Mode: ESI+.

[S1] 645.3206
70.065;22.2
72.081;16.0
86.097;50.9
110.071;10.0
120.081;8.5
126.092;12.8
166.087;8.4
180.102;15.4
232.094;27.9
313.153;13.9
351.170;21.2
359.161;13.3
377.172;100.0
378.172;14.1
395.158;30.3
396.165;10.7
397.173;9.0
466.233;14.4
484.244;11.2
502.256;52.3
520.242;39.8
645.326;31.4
By mass alone: 126.092 C7H12NO+, 120.081 C8H10N+, 110.071 C5H8N3+, 86.097 C5H12N+, 72.081 C4H10N+, 70.065 C4H8N+. Often a marker: 86.097 (leucine or isoleucine immonium), 70.065 (proline immonium); isomers are possible. Elutes at 223 s.

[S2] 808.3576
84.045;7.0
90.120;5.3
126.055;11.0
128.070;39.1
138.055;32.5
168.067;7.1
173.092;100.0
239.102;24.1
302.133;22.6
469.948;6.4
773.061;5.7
Tentatively CC(=O)NC1C(O)OC(CO)C(O)C1OC(C)C(=O)NC(C)C(=O)NC(CCC(=O)NC(CCCC(N)C(=O)O)C(=O)NC(C)C(=O)NC(C)C(=O)O)C(=O)O or a related isomer (C32H53N7O17, [M+H]+). Estimated probability 0.51. Elutes at 28 s.
Possible structures for C32H53N7O17 [M+H]+ (probability): CC(=O)NC1C(O)OC(CO)C(O)C1OC(C)C(=O)NC(C)C(=O)NC(CCC(=O)NC(CCCC(N)C(=O)O)C(=O)NC(C)C(=O)NC(C)C(=O)O)C(=O)O, p=38%; CC(=O)NC1C(O)OC(CO)C(O)C1OC(C)C(=O)NC(C)C(=O)NC(C)C(=O)NC(CCC(=O)NC(CCCC(N)C(=O)O)C(=O)NC(C)C(=O)O)C(=O)O (in silico), p=3%; not listed, p=59%
Peak formulas, by exact mass: 84.045 = C4H6NO+; 126.055 = C6H8NO2+; 128.070 = C6H10NO2+; 138.055 = C7H8NO2+; 173.092 = C7H13N2O3+; 239.102 = C11H15N2O4+

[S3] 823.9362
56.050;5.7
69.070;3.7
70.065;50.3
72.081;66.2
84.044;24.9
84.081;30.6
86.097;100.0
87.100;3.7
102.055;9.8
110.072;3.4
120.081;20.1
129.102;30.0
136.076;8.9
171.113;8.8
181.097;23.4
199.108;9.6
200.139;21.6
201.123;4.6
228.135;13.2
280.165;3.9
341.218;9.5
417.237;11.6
By mass alone: 171.113 C8H15N2O2+, 136.076 C8H10NO+, 129.102 C6H13N2O+, 120.081 C8H10N+, 102.055 C4H8NO2+, 86.097 C5H12N+, 84.081 C5H10N+, 84.044 C4H6NO+, 72.081 C4H10N+, 70.065 C4H8N+, 56.050 C3H6N+. Often a marker: 120.081 (phenylalanine immonium), 86.097 (leucine or isoleucine immonium), 84.081 (lysine or pipecolate immonium); isomers are possible. Elutes at 255 s.

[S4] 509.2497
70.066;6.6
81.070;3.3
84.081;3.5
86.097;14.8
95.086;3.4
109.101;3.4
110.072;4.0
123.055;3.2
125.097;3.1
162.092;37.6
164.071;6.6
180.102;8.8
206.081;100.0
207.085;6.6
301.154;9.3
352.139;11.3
By mass alone: 86.097 C5H12N+, 70.066 C4H8N+. Elutes at 240 s.

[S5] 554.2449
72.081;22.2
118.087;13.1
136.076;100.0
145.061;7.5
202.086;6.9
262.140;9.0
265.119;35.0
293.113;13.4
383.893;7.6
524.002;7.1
By mass alone: 145.061 C5H9N2O3+, 136.076 C8H10NO+, 118.087 C5H12NO2+, 72.081 C4H10N+. Often a marker: 136.076 (tyrosine immonium); isomers are possible. Elutes at 63 s.

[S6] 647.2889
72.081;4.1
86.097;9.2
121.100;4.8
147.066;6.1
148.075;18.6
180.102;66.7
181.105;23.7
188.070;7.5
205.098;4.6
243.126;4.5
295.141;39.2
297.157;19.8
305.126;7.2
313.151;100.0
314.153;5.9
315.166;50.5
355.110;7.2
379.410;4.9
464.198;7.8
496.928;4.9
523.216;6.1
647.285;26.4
Likely formula C33H44N4O6S ([M+Na]+, ion C33H44N4NaO6S+). Another ion of the same compound would help confirm this. Estimated probability 0.71. Elutes at 274 s.
Peak formulas, by exact mass: 72.081 = C4H10N+; 86.097 = C5H12N+; 147.066 = C6H11O4+; 180.102 = C10H14NO2+; 205.098 = C11H13N2O2+; 315.166 = C13H23N4O5+; 647.285 = precursor

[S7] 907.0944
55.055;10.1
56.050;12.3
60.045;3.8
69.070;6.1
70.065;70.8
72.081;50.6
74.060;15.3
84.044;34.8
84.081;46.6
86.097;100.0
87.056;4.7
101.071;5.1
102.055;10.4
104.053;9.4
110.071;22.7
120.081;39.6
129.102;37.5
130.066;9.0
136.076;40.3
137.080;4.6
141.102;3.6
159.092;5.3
By mass alone: 159.092 C10H11N2+, 136.076 C8H10NO+, 130.066 C9H8N+, 129.102 C6H13N2O+, 120.081 C8H10N+, 110.071 C5H8N3+, 102.055 C4H8NO2+, 101.071 C4H9N2O+, 86.097 C5H12N+, 84.081 C5H10N+, 84.044 C4H6NO+, 74.060 C3H8NO+, 72.081 C4H10N+, 70.065 C4H8N+, 69.070 C5H9+, 56.050 C3H6N+, 55.055 C4H7+. Often a marker: 136.076 (tyrosine immonium), 120.081 (phenylalanine immonium), 110.071 (histidine immonium); isomers are possible. Elutes at 282 s.

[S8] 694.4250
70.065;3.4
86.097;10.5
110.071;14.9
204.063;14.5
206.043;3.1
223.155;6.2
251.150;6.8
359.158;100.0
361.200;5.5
Best ion formula, uncertain: C32H56N9O8+. This scan alone may not settle the call. Estimated probability 0.89. Elutes at 189 s.
Peak formulas, by exact mass: 86.097 = C5H12N+; 110.071 = C5H8N3+; 204.063 = C7H6N7O+; 223.155 = C11H19N4O+; 251.150 = C12H19N4O2+

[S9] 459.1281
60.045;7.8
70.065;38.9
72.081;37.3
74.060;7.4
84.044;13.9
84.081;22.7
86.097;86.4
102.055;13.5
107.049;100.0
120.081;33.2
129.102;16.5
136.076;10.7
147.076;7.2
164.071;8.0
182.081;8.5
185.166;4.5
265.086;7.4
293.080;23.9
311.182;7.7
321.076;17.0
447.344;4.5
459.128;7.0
By mass alone: 147.076 C5H11N2O3+, 136.076 C8H10NO+, 120.081 C8H10N+, 107.049 C7H7O+, 102.055 C4H8NO2+, 86.097 C5H12N+, 84.081 C5H10N+, 84.044 C4H6NO+, 74.060 C3H8NO+, 72.081 C4H10N+, 70.065 C4H8N+, 60.045 C2H6NO+. Often a marker: 120.081 (phenylalanine immonium), 86.097 (leucine or isoleucine immonium), 84.081 (lysine or pipecolate immonium); isomers are possible. Elutes at 170 s.

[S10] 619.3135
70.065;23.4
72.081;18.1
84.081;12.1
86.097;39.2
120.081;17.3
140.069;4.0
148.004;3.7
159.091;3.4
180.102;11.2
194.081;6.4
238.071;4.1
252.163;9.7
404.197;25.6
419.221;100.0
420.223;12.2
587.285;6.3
Best ion formula, uncertain: C34H43N4O7+. Estimated probability 0.61. Elutes at 222 s.
Peak formulas, by exact mass: 70.065 = C4H8N+; 72.081 = C4H10N+; 84.081 = C5H10N+; 86.097 = C5H12N+; 120.081 = C8H10N+; 180.102 = C10H14NO2+; 194.081 = C10H12NO3+; 238.071 = C11H12NO5+; 404.197 = C24H26N3O3+; 419.221 = C27H31O4+; 587.285 = C33H39N4O6+ (loss of CH4O)

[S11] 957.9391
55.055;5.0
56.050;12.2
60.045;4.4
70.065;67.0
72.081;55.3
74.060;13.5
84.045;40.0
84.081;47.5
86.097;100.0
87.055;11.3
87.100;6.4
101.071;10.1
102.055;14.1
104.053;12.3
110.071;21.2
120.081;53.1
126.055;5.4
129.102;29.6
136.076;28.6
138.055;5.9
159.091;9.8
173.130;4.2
By mass alone: 159.091 C10H11N2+, 138.055 C7H8NO2+, 136.076 C8H10NO+, 129.102 C6H13N2O+, 120.081 C8H10N+, 110.071 C5H8N3+, 102.055 C4H8NO2+, 101.071 C4H9N2O+, 87.055 C3H7N2O+, 86.097 C5H12N+, 84.081 C5H10N+, 84.045 C4H6NO+, 74.060 C3H8NO+, 72.081 C4H10N+, 70.065 C4H8N+, 56.050 C3H6N+. Often a marker: 136.076 (tyrosine immonium), 120.081 (phenylalanine immonium), 110.071 (histidine immonium); isomers are possible. Elutes at 310 s.

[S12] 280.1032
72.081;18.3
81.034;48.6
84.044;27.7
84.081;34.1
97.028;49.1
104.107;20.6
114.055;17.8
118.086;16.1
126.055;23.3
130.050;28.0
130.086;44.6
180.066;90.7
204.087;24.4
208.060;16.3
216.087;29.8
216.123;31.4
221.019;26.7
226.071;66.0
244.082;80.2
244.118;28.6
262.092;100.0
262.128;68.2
Losses from the precursor: H2O to 262.092, 2 H2O to 244.082, 3 H2O to 226.071, CH2O2 + H2O to 216.087. By mass alone: 130.086 C6H12NO2+, 130.050 C5H8NO3+, 126.055 C6H8NO2+, 118.086 C5H12NO2+, 114.055 C5H8NO2+, 104.107 C5H14NO+, 97.028 C5H5O2+, 84.081 C5H10N+, 84.044 C4H6NO+, 81.034 C5H5O+, 72.081 C4H10N+. Often a marker: 104.107 (choline), 84.081 (lysine or pipecolate immonium), 84.044 (glutamate or glutamine fragment); isomers are possible. Elutes at 19 s.

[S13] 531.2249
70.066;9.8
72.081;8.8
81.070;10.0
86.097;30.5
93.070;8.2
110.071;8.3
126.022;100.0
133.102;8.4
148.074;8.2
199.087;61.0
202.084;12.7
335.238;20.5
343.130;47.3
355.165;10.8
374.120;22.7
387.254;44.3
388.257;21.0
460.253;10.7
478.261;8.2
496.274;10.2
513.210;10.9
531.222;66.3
By mass alone: 133.102 C10H13+, 110.071 C5H8N3+, 93.070 C7H9+, 86.097 C5H12N+, 81.070 C6H9+, 72.081 C4H10N+, 70.066 C4H8N+. Often a marker: 86.097 (leucine or isoleucine immonium); isomers are possible. Elutes at 236 s.

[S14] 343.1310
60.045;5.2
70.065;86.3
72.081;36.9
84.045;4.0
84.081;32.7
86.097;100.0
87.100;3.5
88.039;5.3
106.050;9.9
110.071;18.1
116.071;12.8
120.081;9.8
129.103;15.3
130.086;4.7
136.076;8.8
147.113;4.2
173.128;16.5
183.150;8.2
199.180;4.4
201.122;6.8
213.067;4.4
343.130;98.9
By mass alone: 173.128 C8H17N2O2+, 136.076 C8H10NO+, 129.103 C6H13N2O+, 120.081 C8H10N+, 116.071 C5H10NO2+, 110.071 C5H8N3+, 106.050 C3H8NO3+, 88.039 C3H6NO2+, 86.097 C5H12N+, 84.081 C5H10N+, 72.081 C4H10N+, 70.065 C4H8N+, 60.045 C2H6NO+. Often a marker: 110.071 (histidine immonium), 86.097 (leucine or isoleucine immonium), 84.081 (lysine or pipecolate immonium); isomers are possible. Elutes at 149 s.

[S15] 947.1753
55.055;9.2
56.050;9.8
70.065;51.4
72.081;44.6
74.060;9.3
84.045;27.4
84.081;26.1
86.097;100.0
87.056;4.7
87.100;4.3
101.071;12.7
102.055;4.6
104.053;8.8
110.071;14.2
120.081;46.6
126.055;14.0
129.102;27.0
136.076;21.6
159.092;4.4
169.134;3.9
By mass alone: 129.102 C6H13N2O+, 126.055 C6H8NO2+, 120.081 C8H10N+, 110.071 C5H8N3+, 101.071 C4H9N2O+, 86.097 C5H12N+, 84.081 C5H10N+, 84.045 C4H6NO+, 74.060 C3H8NO+, 72.081 C4H10N+, 70.065 C4H8N+, 56.050 C3H6N+, 55.055 C4H7+. Often a marker: 120.081 (phenylalanine immonium), 86.097 (leucine or isoleucine immonium), 84.081 (lysine or pipecolate immonium); isomers are possible. Elutes at 304 s.

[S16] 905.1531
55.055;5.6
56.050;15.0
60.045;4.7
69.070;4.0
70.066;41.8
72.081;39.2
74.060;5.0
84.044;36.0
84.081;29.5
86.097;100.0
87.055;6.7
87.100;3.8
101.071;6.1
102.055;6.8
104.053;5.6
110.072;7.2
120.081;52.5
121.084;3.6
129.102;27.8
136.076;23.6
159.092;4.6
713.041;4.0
By mass alone: 136.076 C8H10NO+, 129.102 C6H13N2O+, 120.081 C8H10N+, 110.072 C5H8N3+, 102.055 C4H8NO2+, 101.071 C4H9N2O+, 87.055 C3H7N2O+, 86.097 C5H12N+, 84.081 C5H10N+, 84.044 C4H6NO+, 72.081 C4H10N+, 70.066 C4H8N+, 56.050 C3H6N+, 55.055 C4H7+. Often a marker: 136.076 (tyrosine immonium), 120.081 (phenylalanine immonium), 86.097 (leucine or isoleucine immonium); isomers are possible. Elutes at 310 s.

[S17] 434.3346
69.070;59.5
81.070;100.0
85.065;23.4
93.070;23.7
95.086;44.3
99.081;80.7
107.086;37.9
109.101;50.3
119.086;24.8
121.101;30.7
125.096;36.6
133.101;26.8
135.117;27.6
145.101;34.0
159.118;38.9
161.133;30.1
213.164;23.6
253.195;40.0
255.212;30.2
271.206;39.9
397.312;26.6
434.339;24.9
Best ion formula, uncertain: C27H45O4+. What was isolated is the M+1 isotope of that ion. Estimated probability 0.71. Elutes at 254 s.

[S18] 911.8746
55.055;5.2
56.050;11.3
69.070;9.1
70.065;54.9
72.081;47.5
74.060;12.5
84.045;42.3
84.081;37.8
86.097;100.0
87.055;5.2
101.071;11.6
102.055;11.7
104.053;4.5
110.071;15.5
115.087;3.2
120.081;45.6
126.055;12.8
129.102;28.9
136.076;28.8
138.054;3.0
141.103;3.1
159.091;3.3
By mass alone: 136.076 C8H10NO+, 120.081 C8H10N+, 110.071 C5H8N3+, 102.055 C4H8NO2+, 101.071 C4H9N2O+, 87.055 C3H7N2O+, 86.097 C5H12N+, 84.081 C5H10N+, 84.045 C4H6NO+, 74.060 C3H8NO+, 72.081 C4H10N+, 70.065 C4H8N+, 69.070 C5H9+, 56.050 C3H6N+, 55.055 C4H7+. Often a marker: 136.076 (tyrosine immonium), 120.081 (phenylalanine immonium), 110.071 (histidine immonium); isomers are possible. Elutes at 298 s.

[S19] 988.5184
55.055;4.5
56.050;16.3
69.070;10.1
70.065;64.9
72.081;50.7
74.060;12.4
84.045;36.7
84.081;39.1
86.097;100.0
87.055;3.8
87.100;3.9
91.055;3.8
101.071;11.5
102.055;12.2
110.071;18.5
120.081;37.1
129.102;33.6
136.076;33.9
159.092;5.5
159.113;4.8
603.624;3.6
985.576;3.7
By mass alone: 159.092 C10H11N2+, 136.076 C8H10NO+, 120.081 C8H10N+, 110.071 C5H8N3+, 102.055 C4H8NO2+, 101.071 C4H9N2O+, 86.097 C5H12N+, 84.081 C5H10N+, 84.045 C4H6NO+, 74.060 C3H8NO+, 72.081 C4H10N+, 70.065 C4H8N+, 69.070 C5H9+, 56.050 C3H6N+. Often a marker: 136.076 (tyrosine immonium), 120.081 (phenylalanine immonium), 110.071 (histidine immonium); isomers are possible. Elutes at 290 s.

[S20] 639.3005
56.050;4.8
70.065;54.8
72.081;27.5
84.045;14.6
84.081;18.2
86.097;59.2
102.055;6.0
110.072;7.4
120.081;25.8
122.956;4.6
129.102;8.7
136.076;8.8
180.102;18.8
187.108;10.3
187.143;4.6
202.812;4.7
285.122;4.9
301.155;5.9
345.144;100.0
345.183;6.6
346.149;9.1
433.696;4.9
By mass alone: 136.076 C8H10NO+, 129.102 C6H13N2O+, 120.081 C8H10N+, 102.055 C4H8NO2+, 86.097 C5H12N+, 84.081 C5H10N+, 84.045 C4H6NO+, 72.081 C4H10N+, 70.065 C4H8N+. Often a marker: 120.081 (phenylalanine immonium), 86.097 (leucine or isoleucine immonium), 84.081 (lysine or pipecolate immonium); isomers are possible. Elutes at 225 s.

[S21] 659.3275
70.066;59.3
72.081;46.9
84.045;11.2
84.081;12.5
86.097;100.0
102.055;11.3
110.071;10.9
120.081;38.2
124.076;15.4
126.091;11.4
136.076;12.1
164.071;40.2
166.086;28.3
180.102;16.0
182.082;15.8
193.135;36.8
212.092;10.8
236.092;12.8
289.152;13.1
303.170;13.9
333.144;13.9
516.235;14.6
By mass alone: 136.076 C8H10NO+, 124.076 C7H10NO+, 120.081 C8H10N+, 110.071 C5H8N3+, 102.055 C4H8NO2+, 86.097 C5H12N+, 84.081 C5H10N+, 84.045 C4H6NO+, 72.081 C4H10N+, 70.066 C4H8N+. Often a marker: 120.081 (phenylalanine immonium), 86.097 (leucine or isoleucine immonium), 70.066 (proline immonium); isomers are possible. Elutes at 225 s.

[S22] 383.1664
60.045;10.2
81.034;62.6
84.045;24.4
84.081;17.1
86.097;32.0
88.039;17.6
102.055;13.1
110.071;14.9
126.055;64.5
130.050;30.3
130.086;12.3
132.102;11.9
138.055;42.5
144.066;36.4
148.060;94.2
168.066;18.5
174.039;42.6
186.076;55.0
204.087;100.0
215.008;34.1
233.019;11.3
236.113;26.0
By mass alone: 168.066 C8H10NO3+, 144.066 C6H10NO3+, 138.055 C7H8NO2+, 132.102 C6H14NO2+, 130.086 C6H12NO2+, 130.050 C5H8NO3+, 126.055 C6H8NO2+, 110.071 C5H8N3+, 102.055 C4H8NO2+, 88.039 C3H6NO2+, 86.097 C5H12N+, 84.081 C5H10N+, 84.045 C4H6NO+, 81.034 C5H5O+, 60.045 C2H6NO+. Often a marker: 86.097 (leucine or isoleucine immonium), 84.081 (lysine or pipecolate immonium), 84.045 (glutamate or glutamine fragment); isomers are possible. Ranked ion formulas (unconfirmed): C14H27N2O10+ 0.37. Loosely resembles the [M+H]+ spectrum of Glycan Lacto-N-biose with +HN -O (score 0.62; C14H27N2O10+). Elutes at 20 s.
